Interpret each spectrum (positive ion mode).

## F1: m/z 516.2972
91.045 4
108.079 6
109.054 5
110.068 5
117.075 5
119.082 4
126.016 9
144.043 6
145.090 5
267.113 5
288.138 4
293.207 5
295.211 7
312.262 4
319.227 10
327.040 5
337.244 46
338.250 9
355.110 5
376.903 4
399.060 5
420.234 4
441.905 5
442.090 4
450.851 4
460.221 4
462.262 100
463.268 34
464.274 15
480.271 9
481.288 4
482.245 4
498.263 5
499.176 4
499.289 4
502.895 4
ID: Tentatively Taurocholic acid, CC(CCC(=O)NCCS(=O)(=O)O)C1CCC2C3C(O)CC4CC(O)CCC4(C)C3CC(O)C12C or a related isomer (C26H45NO7S, [M+H]+). (p = 0.54). It comes off at 10.8 min.
Assigned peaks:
108.079 C7H10N+
144.043 C9H6NO+
293.207 C18H29O3+
420.234 C23H34NO6+ (loss of C3H12OS)
480.271 C26H42NO5S+ (loss of 2 H2O)

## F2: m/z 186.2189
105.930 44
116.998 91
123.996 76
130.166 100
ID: Ion formula probably C12H28N+. This scan alone may not settle the call. Much of the strong signal is not assigned to this ion. It comes off at 10.9 min.

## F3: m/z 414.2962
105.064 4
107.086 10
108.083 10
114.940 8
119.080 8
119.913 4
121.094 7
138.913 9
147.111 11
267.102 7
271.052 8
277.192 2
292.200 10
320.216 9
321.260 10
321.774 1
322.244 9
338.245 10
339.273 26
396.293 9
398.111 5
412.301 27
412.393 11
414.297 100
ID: Ion formula probably C26H40NO3+. Another ion of the same compound would help confirm this. It comes off at 11.6 min.

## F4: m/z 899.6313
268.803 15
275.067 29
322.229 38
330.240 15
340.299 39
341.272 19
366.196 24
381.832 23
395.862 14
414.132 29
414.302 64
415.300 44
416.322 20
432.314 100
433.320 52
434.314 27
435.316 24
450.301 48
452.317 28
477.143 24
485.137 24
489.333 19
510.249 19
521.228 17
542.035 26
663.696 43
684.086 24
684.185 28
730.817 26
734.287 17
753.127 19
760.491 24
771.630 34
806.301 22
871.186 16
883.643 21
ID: Ion formula probably C52H87N2O10+. Another ion of the same compound would help confirm this. (p = 0.73). It comes off at 11.6 min.
Assigned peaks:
330.240 C21H32NO2+
340.299 C24H38N+
414.132 C25H20NO5+
433.320 C29H41N2O+
760.491 C43H70NO10+ (loss of C9H17N)

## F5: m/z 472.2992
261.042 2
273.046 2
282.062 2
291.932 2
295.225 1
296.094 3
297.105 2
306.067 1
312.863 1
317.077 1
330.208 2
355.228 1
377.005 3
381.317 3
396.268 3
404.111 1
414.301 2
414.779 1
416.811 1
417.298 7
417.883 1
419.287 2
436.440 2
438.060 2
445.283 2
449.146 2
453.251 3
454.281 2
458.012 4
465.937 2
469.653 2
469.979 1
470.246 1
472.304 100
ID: Ion formula probably C26H43NNaO5+. Another ion of the same compound would help confirm this. It comes off at 11.7 min.

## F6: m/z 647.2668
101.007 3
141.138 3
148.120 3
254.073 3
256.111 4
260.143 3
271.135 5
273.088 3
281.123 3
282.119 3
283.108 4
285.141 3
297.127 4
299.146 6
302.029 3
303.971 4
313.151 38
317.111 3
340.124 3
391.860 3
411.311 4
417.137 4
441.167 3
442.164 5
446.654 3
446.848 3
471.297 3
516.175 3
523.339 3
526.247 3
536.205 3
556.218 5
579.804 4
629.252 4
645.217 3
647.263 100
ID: Mass differences fit H2O to 629.252. Low-mass fragments fit 141.138 C8H17N2+. It comes off at 12.6 min.

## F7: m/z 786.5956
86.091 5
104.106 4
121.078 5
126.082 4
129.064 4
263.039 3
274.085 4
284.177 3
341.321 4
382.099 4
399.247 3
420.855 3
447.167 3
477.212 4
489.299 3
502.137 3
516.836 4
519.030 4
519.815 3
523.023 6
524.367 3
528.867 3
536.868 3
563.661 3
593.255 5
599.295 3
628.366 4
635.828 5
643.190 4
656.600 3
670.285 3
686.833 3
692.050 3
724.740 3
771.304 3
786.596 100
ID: Ion formula probably C44H85NO8P+. This scan alone may not settle the call. It comes off at 13.1 min.

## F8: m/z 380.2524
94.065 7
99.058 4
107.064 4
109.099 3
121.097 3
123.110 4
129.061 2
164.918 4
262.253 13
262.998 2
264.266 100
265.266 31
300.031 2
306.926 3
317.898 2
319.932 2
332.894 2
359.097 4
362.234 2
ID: Composition C18H39NO5P+; not identified further. It comes off at 13.3 min.

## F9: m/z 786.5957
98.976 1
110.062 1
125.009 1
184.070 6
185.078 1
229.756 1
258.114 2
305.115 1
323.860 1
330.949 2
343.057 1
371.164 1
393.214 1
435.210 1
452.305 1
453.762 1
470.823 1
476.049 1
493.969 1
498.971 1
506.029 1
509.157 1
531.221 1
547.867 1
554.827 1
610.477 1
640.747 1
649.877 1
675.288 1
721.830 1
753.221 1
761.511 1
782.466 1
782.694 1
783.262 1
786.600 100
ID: Ion formula probably C44H85NO8P+. It comes off at 14.4 min.

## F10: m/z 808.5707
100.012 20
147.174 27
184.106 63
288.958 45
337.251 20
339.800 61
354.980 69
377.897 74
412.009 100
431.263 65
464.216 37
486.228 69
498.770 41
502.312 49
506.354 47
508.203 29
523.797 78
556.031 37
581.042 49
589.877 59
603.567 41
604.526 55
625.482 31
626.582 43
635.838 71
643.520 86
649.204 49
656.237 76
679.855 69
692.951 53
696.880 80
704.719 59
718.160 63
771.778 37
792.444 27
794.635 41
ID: Ion formula probably C44H84NNaO8P+. Another ion of the same compound would help confirm this. Much of the strong signal is not assigned to this ion. It comes off at 14.6 min.

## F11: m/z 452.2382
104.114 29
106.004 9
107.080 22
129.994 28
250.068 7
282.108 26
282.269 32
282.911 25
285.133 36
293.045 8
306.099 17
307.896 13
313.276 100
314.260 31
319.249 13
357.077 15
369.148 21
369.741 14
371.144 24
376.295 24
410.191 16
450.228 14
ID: Mass differences fit C3H6 to 410.191. Low-mass fragments fit 107.080 C3H11N2O2+. It comes off at 14.7 min.

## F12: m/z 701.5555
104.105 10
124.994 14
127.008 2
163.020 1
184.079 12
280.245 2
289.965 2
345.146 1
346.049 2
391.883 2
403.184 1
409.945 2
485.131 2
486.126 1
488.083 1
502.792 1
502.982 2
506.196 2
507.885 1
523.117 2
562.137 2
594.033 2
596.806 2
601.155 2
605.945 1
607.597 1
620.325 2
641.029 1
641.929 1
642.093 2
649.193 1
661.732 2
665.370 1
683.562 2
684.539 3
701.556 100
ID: Ion formula probably C39H78N2O6P+. It comes off at 15.0 min.

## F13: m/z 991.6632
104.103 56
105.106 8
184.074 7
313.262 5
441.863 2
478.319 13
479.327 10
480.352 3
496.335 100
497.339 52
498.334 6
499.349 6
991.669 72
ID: Tentatively the lipid LPC 16:0 (C24H50NO7P, [2M+H]+). Another ion of the same compound would help confirm this. (p = 0.62). It comes off at 15.3 min.

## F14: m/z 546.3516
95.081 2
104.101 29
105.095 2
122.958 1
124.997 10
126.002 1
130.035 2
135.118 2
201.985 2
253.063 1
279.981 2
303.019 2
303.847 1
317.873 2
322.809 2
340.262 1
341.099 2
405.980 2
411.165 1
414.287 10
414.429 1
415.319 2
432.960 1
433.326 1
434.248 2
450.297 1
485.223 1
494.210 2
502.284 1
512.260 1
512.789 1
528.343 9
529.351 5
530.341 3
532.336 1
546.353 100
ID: Ion formula probably C26H54NNaO7P+. This scan alone may not settle the call. It comes off at 15.3 min.

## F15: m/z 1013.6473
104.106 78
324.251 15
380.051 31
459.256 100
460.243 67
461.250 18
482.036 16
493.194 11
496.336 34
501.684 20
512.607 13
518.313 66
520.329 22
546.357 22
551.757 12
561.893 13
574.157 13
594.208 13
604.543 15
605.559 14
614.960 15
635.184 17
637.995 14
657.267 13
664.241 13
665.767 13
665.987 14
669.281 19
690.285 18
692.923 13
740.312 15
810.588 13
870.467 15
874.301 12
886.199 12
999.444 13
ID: Composition C48H100N2NaO14P2+; not identified further. This scan alone may not settle the call. (p = 0.94). It comes off at 15.3 min.
Assigned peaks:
104.106 C5H14NO+

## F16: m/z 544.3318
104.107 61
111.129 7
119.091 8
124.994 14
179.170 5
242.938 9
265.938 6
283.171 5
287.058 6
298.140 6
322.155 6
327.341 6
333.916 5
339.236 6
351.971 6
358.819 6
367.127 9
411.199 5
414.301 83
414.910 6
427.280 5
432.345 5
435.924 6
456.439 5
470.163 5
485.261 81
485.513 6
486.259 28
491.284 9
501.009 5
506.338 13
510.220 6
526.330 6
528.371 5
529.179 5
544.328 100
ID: Mass differences fit C3H9N to 485.261. Low-mass fragments fit 104.107 C5H14NO+. Often a marker: 104.107 (choline); isomers are possible. It comes off at 15.7 min.

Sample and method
Organism or sample type: Homo sapiens
Acquired on: micrOTOF-Q II
Run details: extract: acetonitrile-methanol (1:1); material: blood; clinical group: COVID-19 (SARS-CoV-2), hospitalized; method: reverse phase C18, ESI positive, micrOTOF-Q II
Data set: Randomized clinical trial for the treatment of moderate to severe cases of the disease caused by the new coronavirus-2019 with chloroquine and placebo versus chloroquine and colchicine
